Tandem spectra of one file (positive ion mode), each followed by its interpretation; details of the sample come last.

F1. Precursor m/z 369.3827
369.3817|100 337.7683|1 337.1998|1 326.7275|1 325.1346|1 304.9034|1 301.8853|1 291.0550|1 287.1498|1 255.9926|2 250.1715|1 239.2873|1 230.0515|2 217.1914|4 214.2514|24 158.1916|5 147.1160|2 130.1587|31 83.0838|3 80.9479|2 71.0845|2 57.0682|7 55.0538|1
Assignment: Tentative formulas, best first: C23H49N2O+ 0.34. RT = 13.3 min

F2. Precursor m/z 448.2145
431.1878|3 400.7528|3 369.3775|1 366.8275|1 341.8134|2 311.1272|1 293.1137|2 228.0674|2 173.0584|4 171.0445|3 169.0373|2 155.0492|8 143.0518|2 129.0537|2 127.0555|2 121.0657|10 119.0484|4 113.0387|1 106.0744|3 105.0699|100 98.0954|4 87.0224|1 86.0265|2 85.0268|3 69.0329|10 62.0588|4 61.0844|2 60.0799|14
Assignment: Not annotated. RT = 13.4 min

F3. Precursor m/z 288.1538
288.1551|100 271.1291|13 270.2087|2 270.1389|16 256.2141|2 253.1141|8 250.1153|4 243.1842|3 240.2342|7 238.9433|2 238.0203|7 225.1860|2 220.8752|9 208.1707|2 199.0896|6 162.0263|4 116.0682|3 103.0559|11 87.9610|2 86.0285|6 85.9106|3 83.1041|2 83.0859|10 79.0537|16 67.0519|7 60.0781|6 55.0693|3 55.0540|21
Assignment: Unassigned. RT = 13.2 min

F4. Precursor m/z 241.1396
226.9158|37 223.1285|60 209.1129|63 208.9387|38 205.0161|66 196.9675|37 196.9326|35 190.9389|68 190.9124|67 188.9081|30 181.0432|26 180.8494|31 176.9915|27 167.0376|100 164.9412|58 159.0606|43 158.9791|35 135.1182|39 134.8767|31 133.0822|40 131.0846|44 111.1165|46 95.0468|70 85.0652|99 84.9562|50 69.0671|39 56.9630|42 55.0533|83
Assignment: Neutral losses: H2O to 223.1285, CH4O to 209.1129. RT = 13.1 min

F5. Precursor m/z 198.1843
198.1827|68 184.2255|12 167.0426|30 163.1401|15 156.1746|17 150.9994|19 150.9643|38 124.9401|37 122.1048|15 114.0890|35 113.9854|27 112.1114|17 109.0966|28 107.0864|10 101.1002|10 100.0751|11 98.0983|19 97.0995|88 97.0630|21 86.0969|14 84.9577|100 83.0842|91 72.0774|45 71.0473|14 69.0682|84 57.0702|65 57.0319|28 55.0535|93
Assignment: Neutral losses: C2H2O to 156.1746. RT = 13.2 min

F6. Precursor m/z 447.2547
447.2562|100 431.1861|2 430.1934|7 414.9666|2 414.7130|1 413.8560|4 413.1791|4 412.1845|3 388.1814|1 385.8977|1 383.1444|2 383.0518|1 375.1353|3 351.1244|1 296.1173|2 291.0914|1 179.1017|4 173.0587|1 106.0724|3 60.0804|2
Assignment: Neutral losses: C3H9N to 388.1814. RT = 13.4 min

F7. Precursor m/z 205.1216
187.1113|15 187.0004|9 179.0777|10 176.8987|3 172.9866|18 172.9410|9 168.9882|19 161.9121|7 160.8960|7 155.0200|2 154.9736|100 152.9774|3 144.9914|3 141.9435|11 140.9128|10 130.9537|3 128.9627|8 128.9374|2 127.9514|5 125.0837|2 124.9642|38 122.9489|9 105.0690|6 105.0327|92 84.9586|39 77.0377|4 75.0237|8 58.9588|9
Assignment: Ion formula probably C13H17O2+. Much of the strong signal is not assigned to this ion. RT = 13.1 min

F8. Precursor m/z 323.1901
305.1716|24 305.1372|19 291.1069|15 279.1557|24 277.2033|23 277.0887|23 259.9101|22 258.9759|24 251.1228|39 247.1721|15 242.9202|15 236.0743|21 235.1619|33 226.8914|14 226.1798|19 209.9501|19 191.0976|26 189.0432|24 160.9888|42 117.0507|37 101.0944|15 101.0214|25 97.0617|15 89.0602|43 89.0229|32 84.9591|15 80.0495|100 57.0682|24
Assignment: No confident match or formula. RT = 13.3 min

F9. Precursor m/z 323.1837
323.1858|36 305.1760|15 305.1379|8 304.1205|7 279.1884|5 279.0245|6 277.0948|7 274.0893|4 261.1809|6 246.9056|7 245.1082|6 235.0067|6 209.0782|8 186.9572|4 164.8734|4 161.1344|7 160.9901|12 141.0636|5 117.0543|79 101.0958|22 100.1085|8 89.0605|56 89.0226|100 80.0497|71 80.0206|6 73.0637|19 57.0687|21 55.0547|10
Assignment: Ion formula probably C18H27O5+. RT = 13.2 min.
Fragment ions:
- 55.0547: C4H7+
- 57.0687: C4H9+
- 73.0637: C4H9O+
- 89.0226: C3H5O3+
- 101.0958: C6H13O+
- 117.0543: C5H9O3+
- 323.1858: precursor

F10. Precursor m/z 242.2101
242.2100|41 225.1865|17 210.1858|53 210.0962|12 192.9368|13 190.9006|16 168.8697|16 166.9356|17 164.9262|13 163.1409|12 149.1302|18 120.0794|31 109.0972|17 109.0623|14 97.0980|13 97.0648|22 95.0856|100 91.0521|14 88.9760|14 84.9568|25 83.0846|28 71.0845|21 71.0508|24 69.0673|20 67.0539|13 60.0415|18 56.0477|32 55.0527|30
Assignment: The ion is C14H28NO2+. RT = 13.3 min

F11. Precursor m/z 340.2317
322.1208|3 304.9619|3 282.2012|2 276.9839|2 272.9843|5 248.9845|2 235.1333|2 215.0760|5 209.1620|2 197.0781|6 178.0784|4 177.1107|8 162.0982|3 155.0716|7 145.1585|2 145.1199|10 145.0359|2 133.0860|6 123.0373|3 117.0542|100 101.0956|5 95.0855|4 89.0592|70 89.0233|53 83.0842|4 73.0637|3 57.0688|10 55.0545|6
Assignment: Likely 2-[2-[2-(2-butoxyethoxy)ethoxy]ethoxy]ethyl ethyl carbonate, CCCCOCCOCCOCCOCCOC(=O)OCC (C15H30O7, [M+NH4]+). Likely class: Organic carbonic acids and derivatives. RT = 13.2 min.
Fragment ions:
- 55.0545: C4H7+
- 57.0688: C4H9+ (*CCCC)
- 83.0842: C6H11+
- 89.0233: C3H5O3+
- 89.0592: C4H9O2+
- 95.0855: C7H11+
- 101.0956: C6H13O+ (*CCOCCCC)
- 117.0542: C5H9O3+ (*CCOC(=O)OCC)
- 133.0860: C6H13O3+
- 177.1107: C8H17O4+
Possible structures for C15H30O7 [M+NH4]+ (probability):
- 2-[2-[2-(2-butoxyethoxy)ethoxy]ethoxy]ethyl ethyl carbonate, CCCCOCCOCCOCCOCCOC(=O)OCC 0.73
- other 0.27

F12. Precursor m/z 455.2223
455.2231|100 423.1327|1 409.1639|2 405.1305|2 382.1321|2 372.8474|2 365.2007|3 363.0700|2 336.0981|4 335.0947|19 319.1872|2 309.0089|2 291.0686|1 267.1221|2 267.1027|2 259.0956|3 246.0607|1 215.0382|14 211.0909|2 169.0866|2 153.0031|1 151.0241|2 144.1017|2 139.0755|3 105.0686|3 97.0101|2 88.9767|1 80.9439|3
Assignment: Unassigned. RT = 13.4 min

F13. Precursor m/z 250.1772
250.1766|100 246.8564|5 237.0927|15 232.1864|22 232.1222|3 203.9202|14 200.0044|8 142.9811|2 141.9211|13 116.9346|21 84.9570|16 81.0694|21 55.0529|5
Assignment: The ion is C13H25NNaO2+. Another ion of the same compound would help confirm this. RT = 13.2 min

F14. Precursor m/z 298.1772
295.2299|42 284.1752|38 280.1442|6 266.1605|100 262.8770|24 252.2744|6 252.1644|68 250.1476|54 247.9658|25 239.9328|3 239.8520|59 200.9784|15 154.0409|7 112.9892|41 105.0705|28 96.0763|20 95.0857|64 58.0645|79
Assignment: Unassigned. RT = 13.3 min

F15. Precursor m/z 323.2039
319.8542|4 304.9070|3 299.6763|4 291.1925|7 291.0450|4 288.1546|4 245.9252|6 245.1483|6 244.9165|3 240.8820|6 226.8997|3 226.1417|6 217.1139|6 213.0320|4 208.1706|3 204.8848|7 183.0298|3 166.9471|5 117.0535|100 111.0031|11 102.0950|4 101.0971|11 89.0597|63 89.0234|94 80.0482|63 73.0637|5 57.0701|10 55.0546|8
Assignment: Unassigned. RT = 13.2 min

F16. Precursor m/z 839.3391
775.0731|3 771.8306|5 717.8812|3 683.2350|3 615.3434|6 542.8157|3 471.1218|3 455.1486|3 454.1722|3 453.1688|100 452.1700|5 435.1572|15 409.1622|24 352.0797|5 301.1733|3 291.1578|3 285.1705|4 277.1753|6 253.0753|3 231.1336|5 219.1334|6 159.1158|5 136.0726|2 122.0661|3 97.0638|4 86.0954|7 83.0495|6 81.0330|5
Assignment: Unknown. RT = 13.4 min

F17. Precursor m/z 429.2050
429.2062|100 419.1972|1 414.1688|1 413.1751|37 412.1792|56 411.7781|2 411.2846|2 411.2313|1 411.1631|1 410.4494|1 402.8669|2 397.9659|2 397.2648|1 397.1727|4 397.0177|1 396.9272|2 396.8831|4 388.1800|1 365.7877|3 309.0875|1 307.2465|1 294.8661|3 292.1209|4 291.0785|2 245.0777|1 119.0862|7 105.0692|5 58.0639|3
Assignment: Neutral losses: NH3 to 412.1792. RT = 13.4 min

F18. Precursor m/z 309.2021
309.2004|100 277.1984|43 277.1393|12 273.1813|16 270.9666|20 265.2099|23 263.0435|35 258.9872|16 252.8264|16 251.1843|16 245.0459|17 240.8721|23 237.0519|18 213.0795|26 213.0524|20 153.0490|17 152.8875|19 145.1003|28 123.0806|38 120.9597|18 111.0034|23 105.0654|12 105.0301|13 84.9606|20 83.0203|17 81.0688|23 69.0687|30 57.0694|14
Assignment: Neutral losses: 2 H2O to 273.1813. RT = 13.5 min

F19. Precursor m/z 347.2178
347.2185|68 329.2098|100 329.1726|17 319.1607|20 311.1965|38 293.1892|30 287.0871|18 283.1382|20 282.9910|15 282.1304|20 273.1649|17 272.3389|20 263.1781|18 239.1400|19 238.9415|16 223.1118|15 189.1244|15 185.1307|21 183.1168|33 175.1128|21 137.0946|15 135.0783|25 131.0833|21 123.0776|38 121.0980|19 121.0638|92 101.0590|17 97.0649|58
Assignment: Neutral losses: 2 H2O to 311.1965. RT = 13.2 min

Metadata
Organism or sample type: Mus musculus
MS platform: 6545 Q-TOF LC/MS
Sample metadata: treatment: untreated; extract: chloroform-methanol-water (1:3:1); material: bronchoalveolar lavage fluid; latitude and longitude as deposited: 40.00 N, 83.02 W; health: healthy
Data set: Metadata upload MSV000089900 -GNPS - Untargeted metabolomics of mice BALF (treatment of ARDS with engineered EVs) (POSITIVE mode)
Tags: BALF, Mouse, ARDS, Extracellular vesicles
